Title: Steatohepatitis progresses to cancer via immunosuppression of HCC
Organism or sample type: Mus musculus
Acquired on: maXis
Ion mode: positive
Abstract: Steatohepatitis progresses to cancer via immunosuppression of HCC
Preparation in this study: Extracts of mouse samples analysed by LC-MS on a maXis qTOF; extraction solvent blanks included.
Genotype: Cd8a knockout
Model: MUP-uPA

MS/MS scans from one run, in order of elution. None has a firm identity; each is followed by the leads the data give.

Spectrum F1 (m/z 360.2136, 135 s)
86.0960, 100 = C5H12N+;
116.0703, 40 = C5H10NO2+;
118.0873, 52 = C5H12NO2+;
120.0798, 21 = C8H10N+;
129.1031, 21 = C6H13N2O+;
183.1148, 25 = C9H15N2O2+;
197.1303, 40 = C10H17N2O2+;
201.1257, 96 = C9H17N2O3+;
215.1400, 63 = C10H19N2O3+;
229.1208, 37 = C10H17N2O4+;
242.1510, 43 = C11H20N3O3+;
243.1370, 37;
245.1353, 22;
246.1545, 20;
341.2169, 29;
342.2088, 28;
358.2110, 22;
360.2108, 67 = precursor
Identity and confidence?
Ion C16H30N3O6+, likely [M+H]+ of C16H29N3O6; structure open. A better scan would help confirm this.

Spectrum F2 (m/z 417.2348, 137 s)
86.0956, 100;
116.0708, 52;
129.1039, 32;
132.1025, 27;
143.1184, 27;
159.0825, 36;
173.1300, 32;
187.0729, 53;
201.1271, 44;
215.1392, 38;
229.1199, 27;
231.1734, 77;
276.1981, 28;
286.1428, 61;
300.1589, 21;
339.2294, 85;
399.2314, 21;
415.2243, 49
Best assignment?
Fragments with one fitting formula: 129.1039 C6H13N2O+, 116.0708 C5H10NO2+, 86.0956 C5H12N+. Possible markers: 86.0956 (leucine or isoleucine immonium).

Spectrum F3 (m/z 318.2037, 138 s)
84.0814, 13 = C5H10N+;
86.0967, 89 = C5H12N+;
116.0722, 30 = C5H10NO2+;
120.0815, 44 = C8H10N+;
129.1045, 20;
132.1017, 19 = C6H14NO2+;
143.1198, 33 = C7H15N2O+;
150.0611, 22;
155.0810, 17 = C7H11N2O2+;
159.1145, 53 = C7H15N2O2+;
171.1150, 32;
173.1310, 100;
187.1107, 43;
201.1256, 83 = C9H17N2O3+;
205.1187, 28 = C8H17N2O4+;
219.1402, 13;
240.1387, 16;
318.2020, 43 = precursor
Best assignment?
Ion formula probably C14H28N3O5+. A better scan would help confirm this.
Candidates for C14H27N3O5 [M+H]+, with the chance of each: Ser-Ile-Val, CCC(C)C(NC(=O)C(N)CO)C(=O)NC(C(=O)O)C(C)C 15% | Leu-Ser-Val, CC(C)CC(N)C(=O)NC(CO)C(=O)NC(C(=O)O)C(C)C 7% | Ile-Ser-Val, CCC(C)C(N)C(=O)NC(CO)C(=O)NC(C(=O)O)C(C)C 7% | Ser-Leu-Val, CC(C)CC(NC(=O)C(N)CO)C(=O)NC(C(=O)O)C(C)C 5% | other 66%

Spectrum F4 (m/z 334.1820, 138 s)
86.0961, 68 = C5H12N+;
120.0819, 65 = C8H10N+;
129.1060, 18;
132.1028, 16 = C6H14NO2+;
136.0771, 16 = C8H10NO+;
146.0616, 18 = C9H8NO+;
173.1307, 60;
187.1469, 31;
188.0738, 30 = C8H14NO2S+;
197.1323, 17;
201.1250, 100 = C9H17N2O3+;
215.1414, 54 = C10H19N2O3+;
216.1452, 20;
219.1353, 45 = C9H19N2O4+;
233.1535, 71;
263.1391, 20;
314.2108, 25;
332.2195, 58
What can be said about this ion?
Ion C14H28N3O4S+, likely [M+H]+ of C14H27N3O4S; structure open. A better scan would help confirm this.

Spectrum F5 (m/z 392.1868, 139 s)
86.0968, 51 = C5H12N+;
110.0723, 16 = C5H8N3+;
116.0720, 47 = C5H10NO2+;
120.0817, 49 = C8H10N+;
129.1057, 15;
132.1028, 20 = C6H14NO2+;
136.0777, 33;
167.0826, 14 = C8H11N2O2+;
185.1643, 16 = C10H21N2O+;
215.1400, 20 = C10H19N2O3+;
243.1387, 29;
244.1662, 18 = C11H22N3O3+;
245.1161, 46;
249.1591, 18 = C14H21N2O2+;
261.1605, 28 = C15H21N2O2+;
277.1566, 22;
279.1406, 19;
392.1900, 100 = precursor
What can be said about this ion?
Ion formula probably C16H30N3O6S+.

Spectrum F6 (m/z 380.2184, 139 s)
86.0959, 77 = C5H12N+;
110.0713, 45 = C5H8N3+;
114.0928, 35 = C6H12NO+;
116.0722, 32 = C5H10NO2+;
120.0810, 73 = C8H10N+;
136.0766, 100 = C8H10NO+;
155.0844, 35;
217.1558, 42 = C10H21N2O3+;
223.1080, 30 = C11H15N2O3+;
235.1467, 60;
244.1674, 28 = C11H22N3O3+;
251.1551, 32 = C17H19N2+;
259.1682, 90;
261.1607, 45 = C15H21N2O2+;
263.1431, 59;
378.1945, 40;
378.2509, 48;
380.2160, 48 = precursor
What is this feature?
Ion formula probably C19H30N3O5+. A better scan would help confirm this.
Candidates for C19H29N3O5 [M+H]+, with the chance of each: Leu-Phe-Thr, CC(C)CC(N)C(=O)NC(Cc1ccccc1)C(=O)NC(C(=O)O)C(C)O 5% | Phe-Ile-Thr, CCC(C)C(NC(=O)C(N)Cc1ccccc1)C(=O)NC(C(=O)O)C(C)O 5% | Phe-Leu-Thr, CC(C)CC(NC(=O)C(N)Cc1ccccc1)C(=O)NC(C(=O)O)C(C)O 4% | Ile-Phe-Thr, CCC(C)C(N)C(=O)NC(Cc1ccccc1)C(=O)NC(C(=O)O)C(C)O 3% | other 83%

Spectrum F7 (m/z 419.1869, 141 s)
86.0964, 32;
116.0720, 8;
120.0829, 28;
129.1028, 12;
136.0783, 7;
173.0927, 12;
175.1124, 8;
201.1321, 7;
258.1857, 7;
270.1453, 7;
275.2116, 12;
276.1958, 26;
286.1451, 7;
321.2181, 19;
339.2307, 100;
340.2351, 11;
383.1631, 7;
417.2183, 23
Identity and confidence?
Candidate ion formulas, none certain: C18H31N2O7S+, score 0.08. Neutral losses: SO3 to 339.2307. Fragments with one fitting formula: 116.0720 C5H10NO2+, 86.0964 C5H12N+. Possible markers: 86.0964 (leucine or isoleucine immonium).

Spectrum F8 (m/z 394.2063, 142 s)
86.0968, 67 = C5H12N+;
110.0714, 22 = C5H8N3+;
116.0722, 41 = C5H10NO2+;
120.0821, 83 = C8H10N+;
129.1046, 20;
136.0774, 29 = C8H10NO+;
166.0623, 73 = C7H8N3O2+;
216.0904, 64;
233.0991, 19;
233.1679, 32;
245.1163, 36;
251.1535, 21 = C17H19N2+;
261.1606, 30 = C15H21N2O2+;
277.1557, 21 = C15H21N2O3+;
279.1429, 37;
300.1102, 29;
392.1860, 61;
394.2074, 100 = precursor
What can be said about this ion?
Ion formula probably C18H28N5O5+. A better scan would help confirm this.

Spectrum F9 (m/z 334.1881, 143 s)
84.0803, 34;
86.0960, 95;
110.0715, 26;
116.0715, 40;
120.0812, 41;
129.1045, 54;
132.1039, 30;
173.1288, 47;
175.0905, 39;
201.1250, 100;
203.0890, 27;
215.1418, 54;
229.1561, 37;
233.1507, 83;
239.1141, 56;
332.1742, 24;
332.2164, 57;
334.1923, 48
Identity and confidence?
Fragments with one fitting formula: 120.0812 C8H10N+, 116.0715 C5H10NO2+, 86.0960 C5H12N+, 84.0803 C5H10N+. Possible markers: 120.0812 (phenylalanine immonium), 86.0960 (leucine or isoleucine immonium), 84.0803 (lysine or pipecolate immonium).

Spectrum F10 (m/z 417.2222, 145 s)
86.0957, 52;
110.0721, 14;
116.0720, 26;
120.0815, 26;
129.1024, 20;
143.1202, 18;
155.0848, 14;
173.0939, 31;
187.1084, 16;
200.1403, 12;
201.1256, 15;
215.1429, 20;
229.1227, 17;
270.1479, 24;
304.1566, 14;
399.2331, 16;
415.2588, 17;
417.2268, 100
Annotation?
Candidate ion formulas, none certain: C23H33N2O3S+, score 0.12. Fragments with one fitting formula: 120.0815 C8H10N+, 116.0720 C5H10NO2+, 86.0957 C5H12N+. Possible markers: 120.0815 (phenylalanine immonium), 86.0957 (leucine or isoleucine immonium).

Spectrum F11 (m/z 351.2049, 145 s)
86.0960, 25 = C5H12N+;
116.0718, 15 = C5H10NO2+;
120.0821, 30 = C8H10N+;
123.0563, 100 = C6H7N2O+;
124.0597, 9;
129.1033, 10 = C6H13N2O+;
136.0763, 19 = C8H10NO+;
170.0589, 7;
187.1093, 6 = C8H15N2O3+;
207.1159, 14;
208.1483, 12;
233.1665, 10 = C14H21N2O+;
235.1124, 9;
236.1416, 59;
237.1476, 16;
261.1633, 10;
349.6623, 12;
351.2029, 50 = precursor
What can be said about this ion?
Ion formula probably C17H27N4O4+.

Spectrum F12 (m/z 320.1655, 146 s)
84.0800, 15 = C5H10N+;
86.0966, 100 = C5H12N+;
87.0980, 12;
104.0532, 21 = C4H10NS+;
110.0719, 17 = C5H8N3+;
116.0712, 22 = C5H10NO2+;
120.0824, 37 = C8H10N+;
129.1045, 33;
132.1028, 17 = C6H14NO2+;
143.1189, 24 = C7H15N2O+;
166.0910, 12 = C6H16NO2S+;
177.1026, 19 = C10H13N2O+;
205.0996, 15;
223.1112, 11 = C8H19N2O3S+ (C5H7NO lost);
244.1684, 12;
294.1808, 12;
318.1919, 13;
320.1639, 21 = precursor
Best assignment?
Ion C13H26N3O4S+, likely [M+H]+ of C13H25N3O4S; structure open. A better scan would help confirm this.

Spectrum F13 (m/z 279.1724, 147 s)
86.0965, 12 = C5H12N+;
120.0816, 100 = C8H10N+;
121.0845, 9;
132.1032, 5 = C6H14NO2+;
233.1676, 6 = C14H21N2O+ (CH2O2 lost);
279.1725, 69 = precursor
Which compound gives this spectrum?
Tentatively H-Phe-Leu-OH, CC(C)CC(NC(=O)C(N)Cc1ccccc1)C(=O)O or a related isomer (C15H22N2O3, [M+H]+).

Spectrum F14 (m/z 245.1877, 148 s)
84.0829, 14;
86.0959, 100 = C5H12N+;
118.0860, 13 = C5H12NO2+;
120.0586, 8;
120.0846, 9;
129.1040, 12 = C6H13N2O+;
130.0513, 10 = C5H8NO3+;
132.1008, 21 = C6H14NO2+;
143.1179, 14 = C7H15N2O+;
147.1138, 15 = C6H15N2O2+ (C6H10O lost);
172.1109, 12;
175.1284, 14;
181.1114, 9;
186.9414, 10;
199.1798, 15 = C11H23N2O+ (CH2O2 lost);
214.1427, 10 = C11H20NO3+ (CH5N lost);
216.0451, 12;
245.1855, 42 = precursor
Identity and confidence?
Ion C12H25N2O3+, likely [M+H]+ of C12H24N2O3; structure open. Likely class: Carboxylic acids and derivatives.
Candidates for C12H24N2O3 [M+H]+, with the chance of each: Leucylleucine, CC(C)CC(N)C(=O)NC(CC(C)C)C(=O)O 10% | H-Leu-Ile-OH, CCC(C)C(NC(=O)C(N)CC(C)C)C(=O)O 4% | other 86%

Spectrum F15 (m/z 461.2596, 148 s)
86.0962, 100 = C5H12N+;
116.0721, 20 = C5H10NO2+;
120.0812, 36 = C8H10N+;
129.1053, 37;
136.0763, 20 = C8H10NO+;
157.1329, 49 = C8H17N2O+;
173.1277, 19 = C8H17N2O2+;
183.1147, 23 = C9H15N2O2+;
185.1315, 26 = C14H17+;
201.1255, 20 = C9H17N2O3+;
203.1042, 27 = C8H15N2O4+;
215.1401, 50 = C10H19N2O3+;
233.1509, 59 = C10H21N2O4+;
243.1389, 24 = C16H19O2+;
247.0816, 19;
346.1419, 33;
459.2737, 19;
461.2603, 97 = precursor
Which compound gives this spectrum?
Ion formula probably C20H37N4O8+. A better scan would help confirm this.

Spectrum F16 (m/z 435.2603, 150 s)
86.0966, 81 = C5H12N+;
120.0813, 26 = C8H10N+;
129.1023, 20 = C6H13N2O+;
136.0773, 18 = C8H10NO+;
185.1666, 60 = C10H21N2O+;
187.1094, 15 = C8H15N2O3+;
189.1269, 14 = C13H17O+;
199.1131, 11 = C14H15O+;
204.1361, 14;
213.1618, 63 = C11H21N2O2+;
214.1240, 12 = C14H16NO+;
215.1412, 45 = C10H19N2O3+;
227.1051, 27 = C10H15N2O4+;
318.1847, 16;
329.1842, 100;
329.6879, 21;
433.2532, 23;
435.2604, 15 = precursor
Which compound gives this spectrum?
Ion formula probably C22H35N4O5+. A better scan would help confirm this.

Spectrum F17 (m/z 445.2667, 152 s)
86.0963, 87 = C5H12N+;
110.0728, 16;
116.0720, 18 = C5H10NO2+;
120.0808, 17 = C8H10N+;
129.1058, 26;
130.0504, 27 = C5H8NO3+;
132.1038, 20 = C6H14NO2+;
203.1403, 52 = C9H19N2O3+;
215.1424, 63;
228.1334, 22 = C10H18N3O3+;
229.1554, 57 = C11H21N2O3+;
242.1506, 20 = C11H20N3O3+;
243.1374, 57;
328.1939, 17;
330.1143, 19;
355.2344, 18 = C17H31N4O4+ (C3H6O3 lost);
443.2585, 16;
445.2653, 100
Annotation?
Ion C20H37N4O7+, likely [M+H]+ of C20H36N4O7; structure open.

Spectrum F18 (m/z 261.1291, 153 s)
84.0816, 5 = C5H10N+;
85.0099, 8 = C4H5S+;
86.0955, 20 = C5H12N+;
102.0386, 18 = C4H8NS+;
110.0737, 5;
112.1131, 7 = C7H14N+;
116.0694, 11;
118.0814, 5;
120.0831, 15 = C5H14NS+;
129.1047, 9;
132.1017, 22 = C6H14NO2+;
136.0777, 8;
158.1237, 7;
172.0773, 13;
175.0726, 7;
243.1176, 5 = C11H19N2O2S+ (H2O lost);
251.1151, 6;
261.1277, 100 = precursor
What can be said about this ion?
Ion C11H21N2O3S+, likely [M+H]+ of C11H20N2O3S; structure open. A better scan would help confirm this.

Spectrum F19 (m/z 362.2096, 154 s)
86.0966, 4 = C5H12N+;
100.0758, 5 = C5H10NO+;
116.0713, 23 = C5H10NO2+;
120.0818, 54 = C8H10N+;
121.0842, 3;
201.1393, 8 = C13H17N2+;
202.1251, 5 = C13H16NO+;
217.1363, 3;
229.1201, 4 = C10H17N2O4+;
230.1210, 9;
245.1329, 4;
247.1462, 62 = C14H19N2O2+;
248.1497, 11;
263.1412, 41 = C14H19N2O3+ (C5H9NO lost);
264.1442, 6;
345.1825, 5 = C19H25N2O4+ (NH3 lost);
360.1967, 4;
362.2098, 100 = precursor
What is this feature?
Tentatively Val-Phe-Pro, CC(C)C(N)C(=O)NC(Cc1ccccc1)C(=O)N1CCCC1C(=O)O or a related isomer (C19H27N3O4, [M+H]+). Likely class: Carboxylic acids and derivatives.

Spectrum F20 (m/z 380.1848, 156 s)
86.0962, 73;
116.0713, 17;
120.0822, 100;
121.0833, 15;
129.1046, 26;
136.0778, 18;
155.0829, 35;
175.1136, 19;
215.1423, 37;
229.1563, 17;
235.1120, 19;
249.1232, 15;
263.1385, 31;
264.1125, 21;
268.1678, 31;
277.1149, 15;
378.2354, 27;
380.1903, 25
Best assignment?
Fragments with one fitting formula: 120.0822 C8H10N+, 116.0713 C5H10NO2+, 86.0962 C5H12N+. Possible markers: 120.0822 (phenylalanine immonium), 86.0962 (leucine or isoleucine immonium).

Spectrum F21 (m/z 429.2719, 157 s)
86.0962, 22 = C5H12N+;
116.0722, 11 = C5H10NO2+;
120.0822, 12 = C8H10N+;
129.1039, 8 = C6H13N2O+;
136.0751, 5 = C8H10NO+;
185.1655, 5 = C10H21N2O+;
186.0888, 6 = C7H12N3O3+;
187.1456, 9 = C9H19N2O2+;
201.1243, 7 = C9H17N2O3+;
215.1416, 100;
216.1420, 15;
229.1563, 13 = C11H21N2O3+;
243.1337, 5 = C11H19N2O4+;
245.1859, 8 = C12H25N2O3+;
300.1555, 7 = C13H22N3O5+;
314.2092, 6 = C15H28N3O4+;
427.2936, 5;
429.2760, 9 = precursor
Best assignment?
Composition C20H37N4O6+; not identified further. A better scan would help confirm this.

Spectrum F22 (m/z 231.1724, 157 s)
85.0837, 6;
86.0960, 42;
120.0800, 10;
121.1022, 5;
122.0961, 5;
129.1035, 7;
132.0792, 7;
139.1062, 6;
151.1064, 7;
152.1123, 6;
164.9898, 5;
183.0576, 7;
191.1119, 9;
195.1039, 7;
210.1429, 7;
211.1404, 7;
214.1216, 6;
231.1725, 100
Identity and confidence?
Ion formula probably C11H23N2O3+. A better scan would help confirm this.

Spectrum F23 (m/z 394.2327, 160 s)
86.0959, 40 = C5H12N+;
120.0819, 77 = C8H10N+;
128.1091, 36;
136.0766, 100 = C8H10NO+;
166.0868, 18 = C9H12NO2+;
181.0975, 15 = C9H13N2O2+;
209.0943, 22 = C10H13N2O3+;
231.1711, 21 = C11H23N2O3+;
235.1476, 21 = C18H19+;
249.1279, 33 = C18H17O+;
249.1629, 34;
263.1443, 20 = C19H19O+;
273.1823, 52 = C13H25N2O4+;
277.1232, 46;
277.1589, 48;
374.1727, 33;
392.1920, 20;
394.2303, 42 = precursor
Annotation?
Composition C20H32N3O5+; not identified further. A better scan would help confirm this.
Candidates for C20H31N3O5 [M+H]+, with the chance of each: Tyr-Val-Leu, CC(C)CC(NC(=O)C(NC(=O)C(N)Cc1ccc(O)cc1)C(C)C)C(=O)O 15% | Tyr-Leu-Val, CC(C)CC(NC(=O)C(N)Cc1ccc(O)cc1)C(=O)NC(C(=O)O)C(C)C 7% | Tyr-Val-Ile, CCC(C)C(NC(=O)C(NC(=O)C(N)Cc1ccc(O)cc1)C(C)C)C(=O)O 6% | Val-Tyr-Ile, CCC(C)C(NC(=O)C(Cc1ccc(O)cc1)NC(=O)C(N)C(C)C)C(=O)O 3% | other 69%

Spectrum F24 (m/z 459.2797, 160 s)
86.0964, 85 = C5H12N+;
129.1039, 28 = C6H13N2O+;
136.0754, 40 = C8H10NO+;
178.0872, 31 = C10H12NO2+;
201.1248, 57 = C9H17N2O3+;
215.1398, 84 = C10H19N2O3+;
217.1214, 35;
217.1561, 35 = C10H21N2O3+;
228.1346, 29 = C10H18N3O3+;
229.1205, 32 = C10H17N2O4+;
229.1564, 100 = C11H21N2O3+;
231.1728, 44 = C11H23N2O3+;
243.1363, 59 = C11H19N2O4+;
247.1136, 56 = C18H15O+;
337.1742, 39 = C12H25N4O7+;
342.2056, 51;
457.2570, 50;
459.2832, 86 = precursor
What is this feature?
Ion formula probably C21H39N4O7+. A better scan would help confirm this.

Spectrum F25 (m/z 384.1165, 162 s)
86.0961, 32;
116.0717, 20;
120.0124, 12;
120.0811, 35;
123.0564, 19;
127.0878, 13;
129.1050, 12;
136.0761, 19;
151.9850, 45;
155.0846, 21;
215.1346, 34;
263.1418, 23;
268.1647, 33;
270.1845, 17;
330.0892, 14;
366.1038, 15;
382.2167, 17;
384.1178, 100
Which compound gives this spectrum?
Candidate ion formulas, none certain: C16H23N3O4PS+, score 0.13. Neutral losses: H2O to 366.1038. Fragments with one fitting formula: 120.0811 C8H10N+, 116.0717 C5H10NO2+, 86.0961 C5H12N+. Possible markers: 120.0811 (phenylalanine immonium), 86.0961 (leucine or isoleucine immonium).
